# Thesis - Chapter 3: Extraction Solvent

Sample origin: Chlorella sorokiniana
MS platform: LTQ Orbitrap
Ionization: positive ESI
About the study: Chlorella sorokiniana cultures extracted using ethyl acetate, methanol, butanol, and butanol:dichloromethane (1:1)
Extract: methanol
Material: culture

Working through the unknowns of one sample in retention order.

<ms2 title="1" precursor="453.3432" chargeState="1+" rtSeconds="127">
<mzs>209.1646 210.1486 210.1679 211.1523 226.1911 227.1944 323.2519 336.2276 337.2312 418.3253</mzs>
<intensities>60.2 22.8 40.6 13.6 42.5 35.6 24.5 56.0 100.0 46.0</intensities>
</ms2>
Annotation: Tentative composition C24H45N4O4+. This scan alone may not settle the call. Some main peaks are unassigned, so the spectrum may be mixed.

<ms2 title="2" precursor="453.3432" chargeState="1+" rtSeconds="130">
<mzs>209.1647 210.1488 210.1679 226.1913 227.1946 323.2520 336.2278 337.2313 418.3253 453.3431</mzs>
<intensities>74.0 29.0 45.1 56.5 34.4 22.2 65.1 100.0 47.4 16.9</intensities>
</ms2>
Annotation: Tentative composition C24H45N4O4+. This scan alone may not settle the call. Some main peaks are unassigned, so the spectrum may be mixed.

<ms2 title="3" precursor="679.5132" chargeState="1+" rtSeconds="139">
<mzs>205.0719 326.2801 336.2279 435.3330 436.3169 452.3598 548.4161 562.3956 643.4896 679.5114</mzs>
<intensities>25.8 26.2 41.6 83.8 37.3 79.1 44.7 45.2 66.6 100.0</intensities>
<annotation>"" "C18H36N3O2+" "C18H30N3O3+" "C24H43N4O3+" "C24H42N3O4+" "C24H46N5O3+" "C30H54N5O4+ loss of C6H13NO2" "C30H52N5O5+ loss of C6H15NO" "C36H63N6O4+ loss of 2 H2O" "C36H67N6O6+ precursor"</annotation>
</ms2>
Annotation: Tentative composition C36H67N6O6+. Confidence 0.61.
Possible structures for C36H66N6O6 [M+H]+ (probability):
  O=C1CCCCC(=O)NCCCCCCNC(=O)CCCCC(=O)NCCCCCCNC(=O)CCCCC(=O)NCCCCCCN1 0.17
  O=C1CCCCCNC(=O)CCCCCNC(=O)CCCCCNC(=O)CCCCCNC(=O)CCCCCNC(=O)CCCCCN1 0.14
  something else 0.69

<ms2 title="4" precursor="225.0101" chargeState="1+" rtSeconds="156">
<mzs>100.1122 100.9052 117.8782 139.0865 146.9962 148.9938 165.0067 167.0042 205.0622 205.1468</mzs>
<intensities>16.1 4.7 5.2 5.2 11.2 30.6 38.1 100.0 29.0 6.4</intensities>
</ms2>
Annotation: Likely calcium adduct ion: CaC5H13O5S+. Confidence 0.52.

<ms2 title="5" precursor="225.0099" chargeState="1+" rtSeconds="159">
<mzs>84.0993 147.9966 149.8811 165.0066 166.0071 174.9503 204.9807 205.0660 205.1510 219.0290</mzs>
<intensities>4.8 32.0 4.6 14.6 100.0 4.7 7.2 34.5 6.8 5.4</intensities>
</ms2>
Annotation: Tentative composition C7H10KN2O2S+. This scan alone may not settle the call. Some main peaks are unassigned, so the spectrum may be mixed.

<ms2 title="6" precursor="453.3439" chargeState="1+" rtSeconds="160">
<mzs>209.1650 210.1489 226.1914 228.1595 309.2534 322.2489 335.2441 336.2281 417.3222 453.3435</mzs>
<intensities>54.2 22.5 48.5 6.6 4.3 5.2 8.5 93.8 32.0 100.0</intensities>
<annotation>"C12H21N2O+" "C12H20NO2+" "C12H24N3O+" "C12H22NO3+" "C18H33N2O2+ loss of C6H12N2O2" "C18H32N3O2+ loss of C6H13NO2" "C18H31N4O2+ loss of C6H14O2" "C18H30N3O3+ loss of C6H15NO" "C24H41N4O2+ loss of 2 H2O" "C24H45N4O4+ precursor"</annotation>
</ms2>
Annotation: Tentative composition C24H45N4O4+. Confidence 0.89.

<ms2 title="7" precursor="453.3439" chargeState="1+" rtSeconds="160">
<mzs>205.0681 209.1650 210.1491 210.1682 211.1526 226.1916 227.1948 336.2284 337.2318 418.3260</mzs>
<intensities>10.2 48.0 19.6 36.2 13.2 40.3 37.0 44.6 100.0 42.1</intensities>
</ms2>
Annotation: Tentative composition C24H45N4O4+. This scan alone may not settle the call. Some main peaks are unassigned, so the spectrum may be mixed.

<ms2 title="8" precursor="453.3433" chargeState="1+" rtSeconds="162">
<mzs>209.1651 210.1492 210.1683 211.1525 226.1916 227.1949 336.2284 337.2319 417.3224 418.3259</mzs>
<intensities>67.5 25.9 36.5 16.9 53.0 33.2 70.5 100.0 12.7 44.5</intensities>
<annotation>"C12H21N2O+" "C12H20NO2+" "" "" "C12H24N3O+" "" "C18H30N3O3+ loss of C6H15NO" "" "C24H41N4O2+ loss of 2 H2O" ""</annotation>
</ms2>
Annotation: Tentative composition C24H45N4O4+. This scan alone may not settle the call. Confidence 0.87.

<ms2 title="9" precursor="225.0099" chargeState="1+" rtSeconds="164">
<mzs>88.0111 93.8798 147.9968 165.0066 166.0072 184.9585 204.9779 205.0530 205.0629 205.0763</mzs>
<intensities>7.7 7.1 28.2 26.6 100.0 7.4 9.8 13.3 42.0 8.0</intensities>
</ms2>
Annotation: Tentative composition C7H10KN2O2S+. This scan alone may not settle the call.

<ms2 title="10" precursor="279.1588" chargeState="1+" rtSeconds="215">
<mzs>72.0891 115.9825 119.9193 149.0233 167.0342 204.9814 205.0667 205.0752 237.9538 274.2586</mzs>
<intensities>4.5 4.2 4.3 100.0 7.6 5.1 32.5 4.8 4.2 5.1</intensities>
<annotation>"" "" "" "" "C8H7O4+ loss of C8H16" "" "" "" "" ""</annotation>
</ms2>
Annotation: Likely formula C16H22O4 ([M+H]+, ion C16H23O4+). Likely class: Benzene and substituted derivatives. This scan alone may not settle the call. Confidence 0.93.
Possible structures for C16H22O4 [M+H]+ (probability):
  Dibutyl phthalate, CCCCOC(=O)c1ccccc1C(=O)OCCCC 0.10
  something else 0.90

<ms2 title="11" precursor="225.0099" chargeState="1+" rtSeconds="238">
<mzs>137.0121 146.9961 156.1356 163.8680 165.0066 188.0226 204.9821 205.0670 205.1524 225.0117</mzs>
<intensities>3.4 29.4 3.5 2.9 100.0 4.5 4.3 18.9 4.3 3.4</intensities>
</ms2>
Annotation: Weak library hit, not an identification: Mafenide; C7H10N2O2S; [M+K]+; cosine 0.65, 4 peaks. Formula: undetermined.

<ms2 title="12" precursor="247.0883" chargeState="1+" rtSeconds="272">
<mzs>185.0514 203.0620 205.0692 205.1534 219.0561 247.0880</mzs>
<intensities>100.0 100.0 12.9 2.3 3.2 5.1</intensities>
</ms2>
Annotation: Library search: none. Tentative formulas, best first: C14H16O2P+ 0.60.

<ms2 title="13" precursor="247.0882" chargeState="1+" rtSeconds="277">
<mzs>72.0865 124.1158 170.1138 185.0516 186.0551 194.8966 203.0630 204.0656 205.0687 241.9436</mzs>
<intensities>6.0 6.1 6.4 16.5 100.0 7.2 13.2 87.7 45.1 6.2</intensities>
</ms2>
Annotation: Likely calcium adduct ion: CaC12H17NO2+. Confidence 0.57.

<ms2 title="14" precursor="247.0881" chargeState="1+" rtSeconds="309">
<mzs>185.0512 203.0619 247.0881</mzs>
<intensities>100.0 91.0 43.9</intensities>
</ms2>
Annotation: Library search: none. Tentative formulas, best first: C14H16O2P+ 0.73.

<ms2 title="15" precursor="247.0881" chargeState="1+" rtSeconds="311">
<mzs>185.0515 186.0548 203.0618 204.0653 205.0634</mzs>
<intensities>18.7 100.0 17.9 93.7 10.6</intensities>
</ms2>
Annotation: Likely calcium adduct ion: CaC12H17NO2+. Confidence 0.57.

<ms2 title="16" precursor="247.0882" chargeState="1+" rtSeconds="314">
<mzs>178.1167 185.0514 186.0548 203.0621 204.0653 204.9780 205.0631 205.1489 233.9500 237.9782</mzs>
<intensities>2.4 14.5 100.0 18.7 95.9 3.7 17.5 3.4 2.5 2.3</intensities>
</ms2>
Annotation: Likely calcium adduct ion: CaC12H17NO2+. Confidence 0.57.

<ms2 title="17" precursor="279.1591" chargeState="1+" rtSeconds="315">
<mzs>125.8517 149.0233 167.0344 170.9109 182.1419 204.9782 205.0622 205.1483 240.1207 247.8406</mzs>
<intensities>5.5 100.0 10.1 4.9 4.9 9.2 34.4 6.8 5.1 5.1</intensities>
<annotation>"" "" "C8H7O4+ loss of C8H16" "" "" "" "" "" "" ""</annotation>
</ms2>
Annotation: Likely formula C16H22O4 ([M+H]+, ion C16H23O4+). Likely class: Benzene and substituted derivatives. Confidence 0.71.

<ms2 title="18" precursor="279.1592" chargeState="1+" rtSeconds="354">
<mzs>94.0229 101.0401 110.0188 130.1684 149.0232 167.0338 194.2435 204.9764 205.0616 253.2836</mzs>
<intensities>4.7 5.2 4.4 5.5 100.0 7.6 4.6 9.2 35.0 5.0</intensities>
<annotation>"" "" "" "" "" "C8H7O4+ loss of C8H16" "" "" "" ""</annotation>
</ms2>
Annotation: Tentative composition C16H23O4+. Likely class: Benzene and substituted derivatives. Confidence 0.58.
Possible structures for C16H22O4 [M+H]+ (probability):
  Diisobutyl phthalate, CC(C)COC(=O)c1ccccc1C(=O)OCC(C)C 0.14
  something else 0.86

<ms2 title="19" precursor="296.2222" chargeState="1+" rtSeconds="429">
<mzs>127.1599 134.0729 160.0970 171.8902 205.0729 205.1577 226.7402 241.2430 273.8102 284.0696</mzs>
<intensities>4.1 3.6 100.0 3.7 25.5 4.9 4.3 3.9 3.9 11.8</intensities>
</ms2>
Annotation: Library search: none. Tentative formulas, best first: C17H30NO3+ 0.20. Low-mass fragments fit 160.0970 C7H14NO3+.

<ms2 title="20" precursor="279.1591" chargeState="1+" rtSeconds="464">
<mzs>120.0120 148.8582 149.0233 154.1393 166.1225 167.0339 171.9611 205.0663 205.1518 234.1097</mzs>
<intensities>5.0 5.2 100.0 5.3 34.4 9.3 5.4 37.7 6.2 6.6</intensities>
<annotation>"" "" "" "" "" "C8H7O4+ loss of C8H16" "" "" "" ""</annotation>
</ms2>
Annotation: Likely formula C16H22O4 ([M+H]+, ion C16H23O4+). This scan alone may not settle the call. Confidence 0.86.
Possible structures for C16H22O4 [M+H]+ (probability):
  Dibutyl phthalate, CCCCOC(=O)c1ccccc1C(=O)OCCCC 0.31
  Diisobutyl phthalate, CC(C)COC(=O)c1ccccc1C(=O)OCC(C)C 0.03
  something else 0.66

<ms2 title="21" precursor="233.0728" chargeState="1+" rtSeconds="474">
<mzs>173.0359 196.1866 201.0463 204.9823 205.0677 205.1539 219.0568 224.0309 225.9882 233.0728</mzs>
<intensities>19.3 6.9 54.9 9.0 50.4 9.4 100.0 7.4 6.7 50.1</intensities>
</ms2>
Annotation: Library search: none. Formula: undetermined. Losses from the precursor: CH4O to 201.0463.

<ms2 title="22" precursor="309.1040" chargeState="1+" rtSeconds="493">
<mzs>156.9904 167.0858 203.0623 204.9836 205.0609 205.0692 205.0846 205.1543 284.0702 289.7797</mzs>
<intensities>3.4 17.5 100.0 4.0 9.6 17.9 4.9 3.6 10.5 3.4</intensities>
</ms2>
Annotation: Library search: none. Tentative formulas, best first: C19H18O2P+ 0.22. Low-mass fragments fit 167.0858 C13H11+.

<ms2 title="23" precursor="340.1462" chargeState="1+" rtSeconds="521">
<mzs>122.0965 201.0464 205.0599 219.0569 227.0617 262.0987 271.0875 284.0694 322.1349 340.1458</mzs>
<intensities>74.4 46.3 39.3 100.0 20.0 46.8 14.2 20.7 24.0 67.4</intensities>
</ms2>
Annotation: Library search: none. Tentative formulas, best first: C20H23NO2P+ 0.87; C21H23ClNO+ 0.13. The first would be C20H22NO2P as [M+H]+. If C20H23NO2P+: peaks explained: 271.0875 C16H16O2P+, 262.0987 C14H17NO2P+, 219.0569 C12H12O2P+. Losses from the precursor: H2O to 322.1349, C6H6 to 262.0987.

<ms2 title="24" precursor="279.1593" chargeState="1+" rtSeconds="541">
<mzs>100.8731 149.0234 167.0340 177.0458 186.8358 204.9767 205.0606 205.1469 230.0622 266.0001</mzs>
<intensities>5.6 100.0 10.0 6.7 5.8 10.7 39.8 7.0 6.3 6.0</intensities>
<annotation>"" "" "C8H7O4+ loss of C8H16" "" "" "" "" "" "" ""</annotation>
</ms2>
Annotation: Likely formula C16H22O4 ([M+H]+, ion C16H23O4+). Likely class: Benzene and substituted derivatives. This scan alone may not settle the call. Confidence 0.79.
Possible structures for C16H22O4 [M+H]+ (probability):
  Dibutyl phthalate, CCCCOC(=O)c1ccccc1C(=O)OCCCC 0.24
  Diisobutyl phthalate, CC(C)COC(=O)c1ccccc1C(=O)OCC(C)C 0.06
  Octyl hydrogen phthalate, CCCCCCCCOC(=O)c1ccccc1C(=O)O 0.03
  something else 0.67

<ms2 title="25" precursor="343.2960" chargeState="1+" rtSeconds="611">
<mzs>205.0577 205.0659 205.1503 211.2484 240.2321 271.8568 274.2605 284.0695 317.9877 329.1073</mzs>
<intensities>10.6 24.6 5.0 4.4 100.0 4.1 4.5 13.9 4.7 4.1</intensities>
<annotation>"" "" "" "" "C15H30NO+ loss of C4H9NO2" "" "" "" "" ""</annotation>
</ms2>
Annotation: Tentative composition C19H39N2O3+. This scan alone may not settle the call. Confidence 0.68.

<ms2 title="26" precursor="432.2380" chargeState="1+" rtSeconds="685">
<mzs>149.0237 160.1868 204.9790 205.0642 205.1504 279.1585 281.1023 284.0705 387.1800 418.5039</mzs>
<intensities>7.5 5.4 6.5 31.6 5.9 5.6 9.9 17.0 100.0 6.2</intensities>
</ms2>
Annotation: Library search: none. Tentative formulas, best first: C24H34NO6+ 0.36. Losses from the precursor: C2H7N to 387.1800.

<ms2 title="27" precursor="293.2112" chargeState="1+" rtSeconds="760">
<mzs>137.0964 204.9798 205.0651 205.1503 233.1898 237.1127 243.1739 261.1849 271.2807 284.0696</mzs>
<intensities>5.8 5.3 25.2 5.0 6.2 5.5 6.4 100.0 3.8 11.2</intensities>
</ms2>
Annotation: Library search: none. Tentative formulas, best first: C18H29O3+ 0.59. If C18H29O3+: main product ions: 261.1849 C17H25O2+, 243.1739 C17H23O+, 233.1898 C16H25O+, 137.0964 C9H13O+. Losses from the precursor: CH4O to 261.1849.

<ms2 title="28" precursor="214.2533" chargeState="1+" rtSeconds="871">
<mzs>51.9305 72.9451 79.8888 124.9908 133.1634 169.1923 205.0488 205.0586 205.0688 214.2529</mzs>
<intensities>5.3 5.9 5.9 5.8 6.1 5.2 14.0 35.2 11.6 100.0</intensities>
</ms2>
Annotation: Tentative composition C14H32N+. This scan alone may not settle the call.

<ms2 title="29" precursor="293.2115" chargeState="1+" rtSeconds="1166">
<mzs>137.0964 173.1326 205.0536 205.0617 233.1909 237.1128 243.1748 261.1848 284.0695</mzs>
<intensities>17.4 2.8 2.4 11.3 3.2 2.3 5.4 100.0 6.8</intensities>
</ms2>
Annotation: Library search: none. Tentative formulas, best first: C18H29O3+ 0.51. If C18H29O3+: fragments: 261.1848 C17H25O2+, 243.1748 C17H23O+, 137.0964 C9H13O+. Losses from the precursor: CH4O to 261.1848.

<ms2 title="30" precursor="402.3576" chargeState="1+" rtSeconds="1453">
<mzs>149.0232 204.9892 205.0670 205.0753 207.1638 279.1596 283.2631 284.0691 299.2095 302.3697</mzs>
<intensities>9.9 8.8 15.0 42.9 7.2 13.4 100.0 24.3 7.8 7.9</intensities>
<annotation>"" "" "" "" "" "" "C18H35O2+ loss of C5H13NO2" "" "" ""</annotation>
</ms2>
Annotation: Tentative composition C23H48NO4+. Another ion of the same compound would help confirm this. Confidence 0.61.
